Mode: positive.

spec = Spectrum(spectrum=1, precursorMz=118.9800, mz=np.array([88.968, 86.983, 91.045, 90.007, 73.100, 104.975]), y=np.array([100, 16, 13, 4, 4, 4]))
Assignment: Reads as inorganic or metal-containing ion. This scan alone may not settle the call. Observed at 11.8 min.

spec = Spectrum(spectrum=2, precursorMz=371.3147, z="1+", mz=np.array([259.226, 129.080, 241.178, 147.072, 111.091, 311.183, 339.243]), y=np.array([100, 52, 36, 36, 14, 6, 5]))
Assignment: Tentative composition C22H43O4+. This scan alone may not settle the call. Observed at 11.8 min.
Peak assignments: 241.178: C14H25O3+ | 259.226: C15H31O3+

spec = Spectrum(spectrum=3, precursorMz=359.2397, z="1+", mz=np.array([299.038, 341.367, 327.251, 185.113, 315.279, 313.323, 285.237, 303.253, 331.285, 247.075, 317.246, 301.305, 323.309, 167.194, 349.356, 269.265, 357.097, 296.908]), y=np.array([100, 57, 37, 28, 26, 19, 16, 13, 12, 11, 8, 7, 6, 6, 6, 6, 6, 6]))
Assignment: Reads as siloxane background ion. This scan alone may not settle the call. Observed at 11.8 min.

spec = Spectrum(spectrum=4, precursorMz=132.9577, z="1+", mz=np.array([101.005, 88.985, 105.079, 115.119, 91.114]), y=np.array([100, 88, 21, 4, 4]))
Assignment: Reads as inorganic or metal-containing ion. This scan alone may not settle the call. Observed at 11.8 min.

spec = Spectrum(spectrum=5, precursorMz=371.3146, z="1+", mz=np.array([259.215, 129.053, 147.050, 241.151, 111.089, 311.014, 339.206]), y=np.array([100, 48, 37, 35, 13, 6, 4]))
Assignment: Tentative composition C22H43O4+. This scan alone may not settle the call. Some main peaks are unassigned, so the spectrum may be mixed. Observed at 11.8 min.

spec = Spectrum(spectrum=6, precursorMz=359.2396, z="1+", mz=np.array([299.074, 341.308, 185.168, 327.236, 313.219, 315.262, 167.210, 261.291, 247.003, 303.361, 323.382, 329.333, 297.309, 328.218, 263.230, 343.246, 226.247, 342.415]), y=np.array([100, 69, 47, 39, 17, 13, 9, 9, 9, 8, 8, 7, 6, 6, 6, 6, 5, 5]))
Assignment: Reads as siloxane background ion. This scan alone may not settle the call. Observed at 11.8 min.

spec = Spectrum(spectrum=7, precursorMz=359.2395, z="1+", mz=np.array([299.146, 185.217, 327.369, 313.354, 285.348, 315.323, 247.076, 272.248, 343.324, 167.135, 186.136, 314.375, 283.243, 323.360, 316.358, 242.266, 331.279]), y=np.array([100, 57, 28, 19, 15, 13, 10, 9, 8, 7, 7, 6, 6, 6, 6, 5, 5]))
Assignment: Reads as siloxane background ion. This scan alone may not settle the call. Observed at 11.8 min.

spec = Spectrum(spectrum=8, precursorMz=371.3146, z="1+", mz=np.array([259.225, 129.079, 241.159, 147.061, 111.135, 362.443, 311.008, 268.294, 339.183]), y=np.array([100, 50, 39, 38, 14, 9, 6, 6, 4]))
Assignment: Tentative composition C22H43O4+. This scan alone may not settle the call. Some main peaks are unassigned, so the spectrum may be mixed. Observed at 11.8 min.

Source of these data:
MS platform: LTQ Orbitrap Velos (Thermo Scientific)
Run type: pooled QC
Data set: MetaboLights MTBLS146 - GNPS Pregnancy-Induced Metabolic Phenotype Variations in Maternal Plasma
